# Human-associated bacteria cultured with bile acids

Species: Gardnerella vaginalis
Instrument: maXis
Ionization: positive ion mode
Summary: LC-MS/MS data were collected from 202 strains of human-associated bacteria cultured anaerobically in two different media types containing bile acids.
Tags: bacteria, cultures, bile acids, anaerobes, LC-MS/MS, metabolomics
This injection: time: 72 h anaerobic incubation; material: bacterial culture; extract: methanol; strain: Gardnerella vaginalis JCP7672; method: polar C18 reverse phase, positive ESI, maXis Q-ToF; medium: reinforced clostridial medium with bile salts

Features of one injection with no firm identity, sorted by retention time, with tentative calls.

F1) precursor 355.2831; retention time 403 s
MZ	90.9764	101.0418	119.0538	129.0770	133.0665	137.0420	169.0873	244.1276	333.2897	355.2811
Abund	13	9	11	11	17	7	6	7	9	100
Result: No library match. No formula scored well.

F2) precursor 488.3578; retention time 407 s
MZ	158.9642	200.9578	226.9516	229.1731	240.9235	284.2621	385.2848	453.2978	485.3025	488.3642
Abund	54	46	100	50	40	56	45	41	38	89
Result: Best ion formula, uncertain: C26H50NO7+. The call may need more than this one scan.

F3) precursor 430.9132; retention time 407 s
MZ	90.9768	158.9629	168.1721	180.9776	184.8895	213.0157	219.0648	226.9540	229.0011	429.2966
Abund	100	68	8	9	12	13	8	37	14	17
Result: Reads as inorganic or metal-containing ion.

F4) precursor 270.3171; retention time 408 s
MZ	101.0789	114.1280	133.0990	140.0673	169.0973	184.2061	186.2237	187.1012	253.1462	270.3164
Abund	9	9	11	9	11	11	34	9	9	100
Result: Ion formula C18H40N+; adduct and structure open. This scan alone may not settle the call.

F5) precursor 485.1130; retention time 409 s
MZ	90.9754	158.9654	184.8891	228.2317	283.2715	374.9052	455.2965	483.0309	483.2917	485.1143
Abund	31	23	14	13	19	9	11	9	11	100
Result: Best ion formula, uncertain: C23H21F3N2NaO3S+. This ion alone may not settle the call.

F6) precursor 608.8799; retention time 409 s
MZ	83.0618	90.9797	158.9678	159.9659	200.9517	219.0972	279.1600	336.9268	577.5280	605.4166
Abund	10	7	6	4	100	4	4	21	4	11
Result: Reads as inorganic or metal-containing ion. This scan alone may not settle the call.

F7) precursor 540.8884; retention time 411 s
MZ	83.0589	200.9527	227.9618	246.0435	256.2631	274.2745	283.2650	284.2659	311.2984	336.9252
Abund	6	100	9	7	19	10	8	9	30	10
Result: Reads as inorganic or metal-containing ion. This scan alone may not settle the call.

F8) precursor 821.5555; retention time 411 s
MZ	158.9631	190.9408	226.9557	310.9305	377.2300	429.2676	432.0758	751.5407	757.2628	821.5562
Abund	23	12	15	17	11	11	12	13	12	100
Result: Best ion formula, uncertain: C48H78NaO9+. This ion alone may not settle the call.

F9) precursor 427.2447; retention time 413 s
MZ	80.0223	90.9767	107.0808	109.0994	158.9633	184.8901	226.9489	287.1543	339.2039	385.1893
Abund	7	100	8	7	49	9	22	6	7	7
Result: Best ion formula, uncertain: C24H36NaO5+. This scan alone may not settle the call. Much of the strong signal is not assigned to this ion.

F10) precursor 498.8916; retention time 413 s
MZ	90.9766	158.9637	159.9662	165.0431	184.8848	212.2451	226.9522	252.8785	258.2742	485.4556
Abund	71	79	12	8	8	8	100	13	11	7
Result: Reads as inorganic or metal-containing ion.

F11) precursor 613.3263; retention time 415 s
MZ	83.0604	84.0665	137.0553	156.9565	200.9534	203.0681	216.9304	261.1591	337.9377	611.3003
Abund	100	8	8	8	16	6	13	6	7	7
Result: Best ion formula, uncertain: C34H37N12+. This scan alone may not settle the call.
Peaks:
- m/z 83.0604 C4H7N2+

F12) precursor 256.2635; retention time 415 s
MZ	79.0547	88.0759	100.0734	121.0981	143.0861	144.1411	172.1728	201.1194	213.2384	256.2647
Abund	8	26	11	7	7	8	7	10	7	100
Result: Likely formula C16H33NO ([M+H]+, ion C16H34NO+).

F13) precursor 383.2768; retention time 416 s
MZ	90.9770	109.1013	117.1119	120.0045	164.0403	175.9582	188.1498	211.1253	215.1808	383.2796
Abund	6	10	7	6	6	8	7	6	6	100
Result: Best ion formula, uncertain: C22H39O5+. This scan alone may not settle the call.

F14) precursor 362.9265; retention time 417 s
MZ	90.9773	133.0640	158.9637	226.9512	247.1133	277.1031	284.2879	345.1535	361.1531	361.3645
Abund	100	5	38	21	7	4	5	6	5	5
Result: Reads as inorganic or metal-containing ion.

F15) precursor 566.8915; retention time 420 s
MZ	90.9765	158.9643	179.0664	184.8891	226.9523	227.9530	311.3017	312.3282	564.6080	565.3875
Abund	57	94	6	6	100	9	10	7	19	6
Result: Reads as inorganic or metal-containing ion.

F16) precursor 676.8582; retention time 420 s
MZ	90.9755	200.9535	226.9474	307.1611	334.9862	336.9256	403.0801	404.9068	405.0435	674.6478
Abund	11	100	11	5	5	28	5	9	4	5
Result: Reads as inorganic or metal-containing ion.

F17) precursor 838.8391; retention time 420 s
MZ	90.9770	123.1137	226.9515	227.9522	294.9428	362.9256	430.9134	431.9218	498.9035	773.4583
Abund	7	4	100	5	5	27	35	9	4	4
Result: Reads as salt cluster ion (C9H8O17F12P2Na7+).

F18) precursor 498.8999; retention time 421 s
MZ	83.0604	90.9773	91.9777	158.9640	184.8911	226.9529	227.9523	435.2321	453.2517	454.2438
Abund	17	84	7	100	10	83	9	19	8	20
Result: Reads as inorganic or metal-containing ion.
